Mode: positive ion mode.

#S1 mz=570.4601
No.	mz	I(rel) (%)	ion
1	89.059	3	C4H9O2+
2	113.133	3	C8H17+
3	133.084	13
4	151.125	2
5	163.073	5
6	172.081	2
7	177.113	9	C8H17O4+
8	183.210	4	C13H27+
9	227.231	2
10	257.088	3	C8H17O9+
11	267.157	3	C15H23O4+
12	271.269	2
13	283.183	3
14	315.278	3
15	371.201	3
16	371.229	6	C16H35O9+
17	372.210	2
18	372.236	4
19	393.196	3
20	509.371	3
21	553.434	29	C29H61O9+
22	554.387	2
23	554.432	14	C28H60NO9+
24	555.438	5
25	567.431	2
26	568.403	3
27	568.454	2
28	570.457	100	precursor
Annotation: Tentative composition C29H64NO9+. This ion alone may not settle the call. Elutes at 6.8 min.

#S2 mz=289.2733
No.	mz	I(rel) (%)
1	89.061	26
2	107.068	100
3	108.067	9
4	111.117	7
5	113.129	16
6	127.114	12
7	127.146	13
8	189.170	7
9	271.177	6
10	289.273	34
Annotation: The ion is C17H37O3+. This scan alone may not settle the call. Much of the strong signal is not assigned to this ion. Elutes at 6.8 min.

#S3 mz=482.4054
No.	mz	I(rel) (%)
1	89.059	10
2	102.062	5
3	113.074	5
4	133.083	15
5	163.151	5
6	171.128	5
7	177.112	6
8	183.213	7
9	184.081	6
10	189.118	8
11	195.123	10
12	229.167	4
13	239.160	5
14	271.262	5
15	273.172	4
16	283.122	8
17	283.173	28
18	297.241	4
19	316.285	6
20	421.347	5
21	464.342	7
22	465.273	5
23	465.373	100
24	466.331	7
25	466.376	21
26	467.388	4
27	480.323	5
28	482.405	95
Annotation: The ion is C25H56NO7+. This scan alone may not settle the call. Elutes at 6.9 min.

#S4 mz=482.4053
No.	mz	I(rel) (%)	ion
1	89.059	13
2	133.090	23
3	135.101	6	C6H15O3+
4	163.112	5	C11H15O+
5	171.122	6
6	172.102	5
7	177.114	6
8	189.107	5
9	195.122	5	C8H19O5+
10	213.122	5
11	239.153	6
12	271.254	6
13	277.211	11
14	283.129	6
15	283.177	26	C12H27O7+
16	284.183	8
17	295.229	12
18	315.291	12
19	421.358	6
20	465.195	5
21	465.279	9
22	465.379	100	C25H53O7+
23	466.374	25	C24H52NO7+
24	467.282	6
25	479.380	5
26	480.307	9
27	480.369	5
28	482.403	63	precursor
Annotation: Tentative composition C25H56NO7+. This ion alone may not settle the call. Elutes at 6.8 min.

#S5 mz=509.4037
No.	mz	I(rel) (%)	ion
1	89.063	14
2	105.034	10	C7H5O+
3	113.127	12
4	133.086	100
5	134.091	9
6	138.134	9
7	161.063	9
8	177.114	19
9	178.114	12
10	183.199	17
11	201.149	10	C11H21O3+
12	221.128	14
13	224.129	11
14	227.237	11	C15H31O+
15	229.145	14	C12H21O4+
16	265.165	9	C12H25O6+
17	283.172	11
18	309.192	8	C14H29O7+
19	315.270	8
20	327.199	98	C14H31O8+
21	328.198	22
22	354.047	9
23	377.337	11
24	490.371	9
25	491.334	10
26	507.306	9
27	507.365	10
28	509.406	91	precursor
Annotation: Tentative composition C27H57O8+. Elutes at 6.8 min.
Chance of each structure for C27H56O8 [M+H]+: CCCCCCCC(CCCCC)OCCOCCOCCOCCOCCOCCOCCO: 4%; CCCCCCCCCCCCCOCCOCCOCCOCCOCCOCCOCCO: 3%; CCCCCCCCC(CCCC)OCCOCCOCCOCCOCCOCCOCCO: 3%; CC(C)CCCCCCCCCCOCCOCCOCCOCCOCCOCCOCCO: 3%; something else: 87%

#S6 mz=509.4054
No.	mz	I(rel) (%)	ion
1	85.073	7
2	85.100	7	C6H13+
3	89.059	17
4	117.090	19	C6H13O2+
5	127.140	6
6	131.070	6	C6H11O3+
7	133.084	54
8	134.093	12
9	135.099	6
10	177.112	37
11	183.192	7
12	183.211	15	C13H27+
13	199.134	7	C11H19O3+
14	221.143	14
15	239.147	19	C10H23O6+
16	265.172	11
17	271.259	14
18	283.175	8	C12H27O7+
19	293.166	6
20	315.298	9
21	327.203	64	C14H31O8+
22	328.203	6
23	329.206	7
24	338.272	8
25	507.306	7
26	507.334	10
27	507.366	9
28	509.400	100	precursor
Annotation: Tentative composition C27H57O8+. Elutes at 6.9 min.
Chance of each structure for C27H56O8 [M+H]+: CC(C)CCCCCCCCCCOCCOCCOCCOCCOCCOCCOCCO: 9%; CCCCCCCCCCCCCOCCOCCOCCOCCOCCOCCOCCO: 7%; CCCCCCCC(CCCCC)OCCOCCOCCOCCOCCOCCOCCO: 4%; CCCCCCCOCCOCCOCCOCCOCCOCCOCCOCCCCCC: 4%; CCCCCCCCC(CCCC)OCCOCCOCCOCCOCCOCCOCCO: 4%; something else: 72%

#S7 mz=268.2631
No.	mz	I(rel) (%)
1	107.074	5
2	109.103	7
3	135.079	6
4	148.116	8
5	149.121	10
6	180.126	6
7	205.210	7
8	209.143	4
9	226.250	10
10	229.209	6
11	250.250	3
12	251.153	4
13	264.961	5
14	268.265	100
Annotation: Tentative composition C17H34NO+. This scan alone may not settle the call. Elutes at 6.8 min.

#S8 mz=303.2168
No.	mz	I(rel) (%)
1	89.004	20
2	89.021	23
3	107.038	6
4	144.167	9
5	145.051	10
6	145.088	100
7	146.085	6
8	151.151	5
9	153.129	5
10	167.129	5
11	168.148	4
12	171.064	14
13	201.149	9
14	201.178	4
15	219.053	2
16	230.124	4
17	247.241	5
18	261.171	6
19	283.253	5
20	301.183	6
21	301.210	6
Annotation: The ion is C16H31O5+. This scan alone may not settle the call. Much of the strong signal is not assigned to this ion. Elutes at 6.8 min.

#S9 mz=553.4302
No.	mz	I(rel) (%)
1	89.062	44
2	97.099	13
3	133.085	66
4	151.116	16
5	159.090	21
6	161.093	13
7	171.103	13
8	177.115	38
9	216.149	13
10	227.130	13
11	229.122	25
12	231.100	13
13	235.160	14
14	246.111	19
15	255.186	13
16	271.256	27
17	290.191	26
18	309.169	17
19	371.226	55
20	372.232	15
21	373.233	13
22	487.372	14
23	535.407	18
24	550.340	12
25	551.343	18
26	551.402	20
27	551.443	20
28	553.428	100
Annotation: Tentative composition C29H61O9+. This scan alone may not settle the call. Much of the strong signal is not assigned to this ion. Elutes at 6.9 min.

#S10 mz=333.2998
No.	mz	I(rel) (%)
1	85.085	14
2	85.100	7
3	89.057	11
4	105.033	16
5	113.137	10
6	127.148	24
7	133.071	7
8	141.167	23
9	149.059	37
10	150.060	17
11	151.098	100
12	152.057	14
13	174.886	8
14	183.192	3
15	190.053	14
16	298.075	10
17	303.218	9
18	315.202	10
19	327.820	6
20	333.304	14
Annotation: [M+H]+ of C19H40O4; a weak lead is 2-[2-(2-tridecoxyethoxy)ethoxy]ethanol, CCCCCCCCCCCCCOCCOCCOCCO or something close to it. Elutes at 6.7 min.

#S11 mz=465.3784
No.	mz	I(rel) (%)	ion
1	89.055	8
2	113.112	6
3	117.072	5
4	117.092	5	C6H13O2+
5	127.140	5
6	133.086	58
7	160.123	5
8	171.119	5
9	173.087	5
10	177.085	5
11	177.110	31
12	178.118	10
13	183.212	7	C13H27+
14	195.136	8
15	221.132	5
16	263.087	5
17	265.163	7	C12H25O6+
18	271.255	11
19	272.264	6
20	283.132	11
21	283.175	78	C12H27O7+
22	284.180	24
23	315.295	7
24	381.363	5
25	411.202	5
26	447.311	5
27	463.300	8
28	465.379	100	precursor
Annotation: Tentative composition C25H53O7+. Elutes at 6.9 min.
Chance of each structure for C25H52O7 [M+H]+: CCCCCCCCCCCCCOCCOCCOCCOCCOCCOCCO: 20%; CCCCCCCCC(CCCC)OCCOCCOCCOCCOCCOCCO: 7%; CCCCCCCC(CCCCC)OCCOCCOCCOCCOCCOCCO: 6%; CCCCCCC(CCCCC)COCCOCCOCCOCCOCCOCCO: 4%; CCCCCCCCOCCOCCOCCOCCOCCOCCOCCCCC: 4%; something else: 59%

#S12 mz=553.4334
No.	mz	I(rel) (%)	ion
1	89.052	11
2	99.118	7	C7H15+
3	131.071	7	C6H11O3+
4	133.086	70	C6H13O3+
5	134.095	18
6	155.132	10
7	158.091	7
8	175.099	10
9	177.077	19	C7H13O5+
10	177.111	75	C8H17O4+
11	183.211	9	C13H27+
12	191.124	8
13	207.131	9
14	221.139	25	C10H21O5+
15	240.156	17
16	241.157	9	C17H21O+
17	271.261	17	C17H35O2+
18	315.286	18
19	327.208	14
20	371.175	13
21	371.220	62
22	372.220	8
23	397.250	12
24	465.381	15	C25H53O7+
25	509.399	13
26	510.394	12
27	551.297	17
28	553.431	100	precursor
Annotation: Tentative composition C29H61O9+. This scan alone may not settle the call. Elutes at 6.8 min.
Chance of each structure for C29H60O9 [M+H]+: CCCCCCCCCCCCCOCCOCCOCCOCCOCCOCCOCCOCCO: 6%; CC(C)CCCCCCCCCCOCCOCCOCCOCCOCCOCCOCCOCCO: 4%; something else: 90%

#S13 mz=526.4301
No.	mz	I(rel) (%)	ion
1	89.061	3
2	90.058	3
3	117.092	4	C6H13O2+
4	133.085	8
5	142.170	3
6	163.031	3
7	177.114	10
8	178.116	4
9	183.216	4
10	221.128	4
11	227.236	5	C15H31O+
12	271.233	4
13	271.268	6
14	272.268	6
15	327.157	4
16	327.199	15	C14H31O8+
17	328.208	8
18	329.198	3
19	339.291	3
20	421.361	5
21	486.314	3
22	507.371	3
23	509.404	67	C27H57O8+
24	510.410	14
25	511.409	8
26	515.262	3
27	523.364	3
28	526.431	100	precursor
Annotation: Likely formula C27H56O8 ([M+NH4]+, ion C27H60NO8+). Class: Organooxygen compounds. This scan alone may not settle the call. Elutes at 6.9 min.
Chance of each structure for C27H56O8 [M+NH4]+: CCCCCCCCCCCCCOCCOCCOCCOCCOCCOCCOCCO: 18%; CC(C)CCCCCCCCCCOCCOCCOCCOCCOCCOCCOCCO: 13%; something else: 69%

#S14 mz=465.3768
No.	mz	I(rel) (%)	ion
1	88.098	9
2	89.051	8
3	109.102	7	C8H13+
4	121.096	8
5	127.154	8
6	133.050	8	C5H9O4+
7	133.087	39
8	134.064	7
9	134.086	9
10	177.107	11
11	183.216	13
12	206.060	6
13	223.157	7
14	239.152	17
15	271.269	9
16	272.266	8
17	283.116	9
18	283.177	100	C12H27O7+
19	284.178	15
20	311.106	6
21	315.290	8	C19H39O3+
22	328.184	7
23	427.361	7
24	431.315	11
25	445.247	6
26	463.296	12
27	463.384	6
28	465.375	71	precursor
Annotation: Tentative composition C25H53O7+. Elutes at 6.8 min.
Chance of each structure for C25H52O7 [M+H]+: CCCCCCCCCCCCCOCCOCCOCCOCCOCCOCCO: 20%; CCCCCCCC(CCCCC)OCCOCCOCCOCCOCCOCCO: 9%; CCCCCCCCC(CCCC)OCCOCCOCCOCCOCCOCCO: 8%; CCCCCCC(CCCCC)COCCOCCOCCOCCOCCOCCO: 5%; CCCCCCCCCCCCCCOCCOCCOCCOCCOCC(O)CO: 3%; something else: 55%

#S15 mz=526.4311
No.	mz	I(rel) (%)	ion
1	85.084	4
2	99.117	4	C7H15+
3	133.083	9
4	172.138	4
5	177.062	4
6	177.114	21
7	184.080	6	C5H14NO6+
8	185.095	4	C13H13O+
9	221.141	10
10	227.139	4
11	243.186	6
12	283.163	6
13	315.283	11
14	316.275	4
15	327.157	4
16	327.196	13
17	328.206	6
18	355.113	5
19	359.233	4
20	380.292	4
21	421.357	4
22	491.347	4
23	509.406	61	C27H57O8+
24	510.410	25
25	511.398	4
26	524.354	4
27	524.422	5
28	526.427	100	precursor
Annotation: Tentative composition C27H60NO8+. Class: Organooxygen compounds. This scan alone may not settle the call. Elutes at 6.8 min.

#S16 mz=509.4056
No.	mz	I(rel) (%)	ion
1	89.061	10
2	111.115	5
3	113.132	6	C8H17+
4	125.133	3	C9H17+
5	133.088	58
6	134.087	4
7	177.109	31
8	178.116	6
9	183.187	3
10	183.215	6
11	195.108	4
12	221.139	10
13	222.137	5
14	227.234	9
15	239.140	6
16	265.154	5
17	271.267	8
18	272.257	3
19	277.221	4
20	283.177	4	C12H27O7+
21	284.181	4
22	315.291	9	C19H39O3+
23	327.204	51	C14H31O8+
24	328.211	7
25	489.328	4
26	507.209	7
27	507.316	4
28	509.405	100	precursor
Annotation: Tentative composition C27H57O8+. This scan alone may not settle the call. Elutes at 6.7 min.

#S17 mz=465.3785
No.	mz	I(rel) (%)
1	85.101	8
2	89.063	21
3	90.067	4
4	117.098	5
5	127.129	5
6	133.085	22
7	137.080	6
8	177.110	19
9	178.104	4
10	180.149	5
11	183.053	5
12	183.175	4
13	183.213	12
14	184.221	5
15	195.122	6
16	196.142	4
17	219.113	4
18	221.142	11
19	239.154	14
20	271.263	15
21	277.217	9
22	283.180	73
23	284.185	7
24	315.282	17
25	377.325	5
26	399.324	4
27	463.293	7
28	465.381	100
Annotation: Tentative composition C25H53O7+. This scan alone may not settle the call. Much of the strong signal is not assigned to this ion. Elutes at 6.8 min.

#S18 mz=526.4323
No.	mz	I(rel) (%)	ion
1	89.060	11
2	97.085	7
3	109.090	5
4	113.127	7
5	133.085	30
6	143.100	6
7	177.115	24
8	178.115	6
9	230.143	7
10	239.143	5
11	243.181	5
12	251.210	10
13	261.222	6	C18H29O+
14	265.163	5	C12H25O6+
15	315.292	7
16	327.169	6
17	327.200	15	C14H31O8+
18	328.211	9
19	329.185	5
20	339.285	10
21	465.348	7
22	490.808	5
23	509.409	79	C27H57O8+
24	510.413	27
25	523.333	5
26	523.391	8
27	524.401	6
28	526.432	100	precursor
Annotation: Tentative composition C27H60NO8+. This scan alone may not settle the call. Elutes at 6.8 min.

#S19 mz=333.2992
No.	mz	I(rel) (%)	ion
1	81.065	5
2	85.089	7
3	85.102	14	C6H13+
4	89.023	6	C3H5O3+
5	89.063	14
6	91.057	8
7	99.092	7
8	99.120	12
9	111.123	10
10	113.137	8
11	117.010	7
12	127.141	11
13	133.069	6
14	133.089	10
15	145.088	6
16	149.061	26
17	151.097	100	C6H15O4+
18	152.093	9
19	183.145	7
20	183.217	6
21	201.102	5
22	205.006	6
23	219.084	5
24	235.163	5
25	248.066	5
26	316.114	9
27	331.194	9
28	333.303	44	precursor
Annotation: Likely formula C19H40O4 ([M+H]+, ion C19H41O4+). Class: Organooxygen compounds. Elutes at 6.7 min.
Chance of each structure for C19H40O4 [M+H]+: 2-[2-(2-tridecoxyethoxy)ethoxy]ethanol, CCCCCCCCCCCCCOCCOCCOCCO: 40%; 2-[2-[2-(11-methyldodecoxy)ethoxy]ethoxy]ethanol, CC(C)CCCCCCCCCCOCCOCCOCCO: 3%; something else: 57%

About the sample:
Sample origin: Homo sapiens
MS platform: maXis
Preparation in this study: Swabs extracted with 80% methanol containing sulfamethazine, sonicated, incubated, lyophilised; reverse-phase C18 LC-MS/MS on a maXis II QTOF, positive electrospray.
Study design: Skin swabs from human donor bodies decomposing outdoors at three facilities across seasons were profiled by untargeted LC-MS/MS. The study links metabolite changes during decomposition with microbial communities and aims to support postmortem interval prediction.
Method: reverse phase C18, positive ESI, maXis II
Material: skin swab
Clinical group: deceased
Treatment: decomposition of donor body outdoors
Extract: 80% methanol
Title: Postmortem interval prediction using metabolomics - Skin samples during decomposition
